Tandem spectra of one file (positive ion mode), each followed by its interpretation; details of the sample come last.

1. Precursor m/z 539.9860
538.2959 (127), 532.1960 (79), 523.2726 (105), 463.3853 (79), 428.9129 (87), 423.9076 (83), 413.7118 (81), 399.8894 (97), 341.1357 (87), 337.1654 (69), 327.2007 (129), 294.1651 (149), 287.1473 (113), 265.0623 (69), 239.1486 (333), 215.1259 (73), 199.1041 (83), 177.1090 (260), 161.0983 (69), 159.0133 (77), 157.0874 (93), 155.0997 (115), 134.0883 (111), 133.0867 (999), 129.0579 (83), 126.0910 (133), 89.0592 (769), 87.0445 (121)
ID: Small ions: 89.0592 C4H9O2+, 87.0445 C4H7O2+. Commonly read as 89.0592 (polyethylene glycol unit), though other structures fit. No formula scored well. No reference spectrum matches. RT 3.7 min.

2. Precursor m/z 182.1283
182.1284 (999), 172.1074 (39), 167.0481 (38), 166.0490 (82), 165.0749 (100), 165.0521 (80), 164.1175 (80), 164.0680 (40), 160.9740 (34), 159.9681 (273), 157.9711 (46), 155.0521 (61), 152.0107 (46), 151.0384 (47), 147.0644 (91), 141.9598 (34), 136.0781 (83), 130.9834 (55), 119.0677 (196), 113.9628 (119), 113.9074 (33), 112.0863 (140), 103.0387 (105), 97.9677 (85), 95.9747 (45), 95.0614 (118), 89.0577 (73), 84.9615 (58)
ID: Tentative composition C9H16N3O+. This scan alone may not settle the call. RT 0.6 min.

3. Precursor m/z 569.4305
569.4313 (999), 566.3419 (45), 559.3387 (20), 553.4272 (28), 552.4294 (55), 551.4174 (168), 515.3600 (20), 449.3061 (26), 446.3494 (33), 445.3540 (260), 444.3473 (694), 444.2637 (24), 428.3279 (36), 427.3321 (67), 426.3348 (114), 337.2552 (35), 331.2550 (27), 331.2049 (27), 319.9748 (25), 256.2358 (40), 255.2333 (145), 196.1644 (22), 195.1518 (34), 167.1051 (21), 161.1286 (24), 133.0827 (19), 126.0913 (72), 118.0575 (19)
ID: Mass differences fit H2O to 551.4174. Candidate ion formulas, none certain: C35H57N2O4+ (score 0.89, explains 60%). If C35H57N2O4+: fragment formulas: 551.4174 C35H55N2O3+, 444.3473 C28H46NO3+, 427.3321 C27H43N2O2+, 426.3348 C28H44NO2+, 126.0913 C7H12NO+. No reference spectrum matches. RT 6.9 min.

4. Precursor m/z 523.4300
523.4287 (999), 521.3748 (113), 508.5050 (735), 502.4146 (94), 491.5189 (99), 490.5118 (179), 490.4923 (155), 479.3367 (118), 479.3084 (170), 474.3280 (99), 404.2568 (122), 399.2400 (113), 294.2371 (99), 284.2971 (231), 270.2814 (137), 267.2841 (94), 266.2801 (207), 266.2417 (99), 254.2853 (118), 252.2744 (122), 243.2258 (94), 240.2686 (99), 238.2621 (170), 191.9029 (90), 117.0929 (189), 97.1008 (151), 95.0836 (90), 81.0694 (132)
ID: Small ions: 97.1008 C7H13+, 81.0694 C6H9+. No formula scored well. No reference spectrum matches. RT 9.7 min.

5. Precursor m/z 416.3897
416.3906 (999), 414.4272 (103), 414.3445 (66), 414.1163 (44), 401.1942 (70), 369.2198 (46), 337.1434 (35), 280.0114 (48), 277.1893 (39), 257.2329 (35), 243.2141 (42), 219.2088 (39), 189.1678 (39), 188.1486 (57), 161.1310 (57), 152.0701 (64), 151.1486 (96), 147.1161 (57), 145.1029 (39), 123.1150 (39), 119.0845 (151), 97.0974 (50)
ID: Tentative composition C28H50NO+. RT 9.7 min.

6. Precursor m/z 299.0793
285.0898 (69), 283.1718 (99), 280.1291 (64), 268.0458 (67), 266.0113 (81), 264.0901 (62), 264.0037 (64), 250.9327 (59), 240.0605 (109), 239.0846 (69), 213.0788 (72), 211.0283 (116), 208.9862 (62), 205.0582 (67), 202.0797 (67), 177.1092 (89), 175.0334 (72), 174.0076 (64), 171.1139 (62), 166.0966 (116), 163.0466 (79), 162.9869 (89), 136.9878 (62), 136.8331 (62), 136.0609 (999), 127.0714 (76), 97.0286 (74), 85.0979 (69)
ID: Small ions: 166.0966 C8H12N3O+, 97.0286 C5H5O2+. No formula scored well. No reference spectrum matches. RT 1.8 min.

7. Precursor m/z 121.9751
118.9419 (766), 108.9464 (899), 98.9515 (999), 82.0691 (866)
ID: Likely inorganic or metal-containing ion. (p = 0.65). RT 10.2 min.

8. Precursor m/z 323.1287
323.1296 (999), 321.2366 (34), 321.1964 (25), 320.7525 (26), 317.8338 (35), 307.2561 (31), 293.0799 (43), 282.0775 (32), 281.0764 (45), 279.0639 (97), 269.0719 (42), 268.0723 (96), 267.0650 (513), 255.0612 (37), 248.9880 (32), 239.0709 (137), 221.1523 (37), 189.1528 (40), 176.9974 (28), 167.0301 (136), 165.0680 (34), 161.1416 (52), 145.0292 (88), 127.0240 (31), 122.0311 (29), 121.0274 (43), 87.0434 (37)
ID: Mass differences fit C4H8 to 267.0650. Small ions: 87.0434 C4H7O2+. No formula scored well. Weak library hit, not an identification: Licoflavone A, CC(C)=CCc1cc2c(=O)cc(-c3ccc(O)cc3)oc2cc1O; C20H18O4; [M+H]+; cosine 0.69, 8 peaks. RT 4.8 min.

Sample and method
Organism or sample type: Homo sapiens
MS platform: maXis impact HD
Extract: 90% ethanol-water
Method: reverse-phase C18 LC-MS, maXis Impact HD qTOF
Material: stool (fecal swab)
Project: American Gut Phase 1 - Metabolomics
Keywords: human, stool, fecal, metabolome
